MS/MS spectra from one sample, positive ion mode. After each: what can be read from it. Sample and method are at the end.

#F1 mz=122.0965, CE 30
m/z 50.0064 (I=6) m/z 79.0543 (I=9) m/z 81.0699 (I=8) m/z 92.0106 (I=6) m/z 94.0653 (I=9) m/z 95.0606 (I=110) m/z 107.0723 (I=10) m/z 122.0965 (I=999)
Ion formula C8H12N+; adduct and structure open. It comes off at 94 s.

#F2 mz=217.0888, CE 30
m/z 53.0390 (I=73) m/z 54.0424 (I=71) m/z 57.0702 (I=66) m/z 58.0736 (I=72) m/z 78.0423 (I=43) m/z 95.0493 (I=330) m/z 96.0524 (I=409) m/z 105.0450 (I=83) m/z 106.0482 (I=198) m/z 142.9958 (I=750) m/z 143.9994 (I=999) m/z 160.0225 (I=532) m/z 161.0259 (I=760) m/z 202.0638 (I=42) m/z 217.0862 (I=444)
Likely magnesium adduct ion: MgC4H16N3O4Na+. It comes off at 95 s.

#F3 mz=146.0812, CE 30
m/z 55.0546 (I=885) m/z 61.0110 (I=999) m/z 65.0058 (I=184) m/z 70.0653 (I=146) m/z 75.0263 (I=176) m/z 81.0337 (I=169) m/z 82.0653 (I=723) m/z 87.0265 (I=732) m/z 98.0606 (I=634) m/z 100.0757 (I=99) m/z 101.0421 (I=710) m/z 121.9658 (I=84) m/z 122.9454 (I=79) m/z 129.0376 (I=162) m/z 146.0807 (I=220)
Ion formula C6H12NO3+; adduct and structure open. The spectrum may be mixed. It comes off at 95 s.

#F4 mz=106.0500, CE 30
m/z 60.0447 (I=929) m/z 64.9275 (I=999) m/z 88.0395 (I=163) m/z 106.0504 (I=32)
Likely formula C3H7NO3 ([M+H]+, ion C3H8NO3+). It comes off at 96 s.
Annotated peaks: 60.0447 C2H6NO+ (CH2O2 lost) | 88.0395 C3H6NO2+ (H2O lost) | 106.0504 C3H8NO3+ (precursor)
Possible structures for C3H7NO3 [M+H]+ (probability): SERINE, NC(CO)C(=O)O 40% | none of these 60%

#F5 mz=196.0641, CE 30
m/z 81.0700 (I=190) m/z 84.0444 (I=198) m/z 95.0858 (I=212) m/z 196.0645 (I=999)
Best ion formula, uncertain: C6H14NO4S+. This scan alone may not settle the call. The spectrum may be mixed. It comes off at 96 s.
Annotated peaks: 81.0700 C6H9+ (H5NO4S lost) | 84.0444 C4H6NO+ (C2H8O3S lost) | 196.0645 C6H14NO4S+ (precursor)

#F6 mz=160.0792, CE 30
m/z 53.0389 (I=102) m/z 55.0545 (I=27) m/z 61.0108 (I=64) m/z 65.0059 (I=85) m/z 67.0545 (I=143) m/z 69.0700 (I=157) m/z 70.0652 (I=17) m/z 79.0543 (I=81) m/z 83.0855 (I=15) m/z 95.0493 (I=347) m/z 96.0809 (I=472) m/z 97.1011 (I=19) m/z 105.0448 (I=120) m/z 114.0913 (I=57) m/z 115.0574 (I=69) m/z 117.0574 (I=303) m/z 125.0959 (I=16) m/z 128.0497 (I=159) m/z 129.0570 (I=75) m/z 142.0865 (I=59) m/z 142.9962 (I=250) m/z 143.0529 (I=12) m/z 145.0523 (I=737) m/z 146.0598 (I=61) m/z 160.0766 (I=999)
By mass alone: 114.0913 C6H12NO+, 96.0809 C6H10N+, 69.0700 C5H9+, 67.0545 C5H7+, 53.0389 C4H5+. No formula scored well. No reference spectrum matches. The spectrum may be mixed. It comes off at 97 s.

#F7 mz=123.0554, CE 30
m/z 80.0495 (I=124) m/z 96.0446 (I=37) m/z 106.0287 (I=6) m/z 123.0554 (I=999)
Likely Nicotinamide, NC(=O)c1cccnc1 or a close isomer (C6H6N2O, [M+H]+). Class: Pyridines and derivatives. It comes off at 97 s.
Annotated peaks: 80.0495 C5H6N+ (HNCO lost) | 96.0446 C5H6NO+ (HCN lost) | 106.0287 C6H4NO+ (NH3 lost) | 123.0554 C6H7N2O+ (precursor)
Possible structures for C6H6N2O [M+H]+ (probability): Nicotinamide, NC(=O)c1cccnc1 44% | none of these 56%

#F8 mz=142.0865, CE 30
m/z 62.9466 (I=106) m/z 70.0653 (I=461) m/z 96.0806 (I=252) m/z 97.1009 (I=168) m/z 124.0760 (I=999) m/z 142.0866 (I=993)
Likely formula C7H11NO2 ([M+H]+, ion C7H12NO2+). The spectrum may be mixed. It comes off at 97 s.
Annotated peaks: 70.0653 C4H8N+ (C3H4O2 lost) | 96.0806 C6H10N+ (CH2O2 lost) | 124.0760 C7H10NO+ (H2O lost) | 142.0866 C7H12NO2+ (precursor)
Possible structures for C7H11NO2 [M+H]+ (probability): 2-hydroxy-1,2,5,6,7,8-hexahydropyrrolizin-3-one, O=C1C(O)CC2CCCN12 7% | 2-(1-hydroxyethenyl)pyrrolidine-1-carbaldehyde, C=C(O)C1CCCN1C=O 4% | 1-pyrrolidin-2-ylpropane-1,2-dione, CC(=O)C(=O)C1CCCN1 4% | none of these 85%

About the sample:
Species: Arabidopsis thaliana
Instrument: Thermo Q Exactive HF hybrid Orbitrap
Material: plant tissue
Method: HILIC amide, positive mode
Project: Arabidopsis Nit1 knockout metabolomics
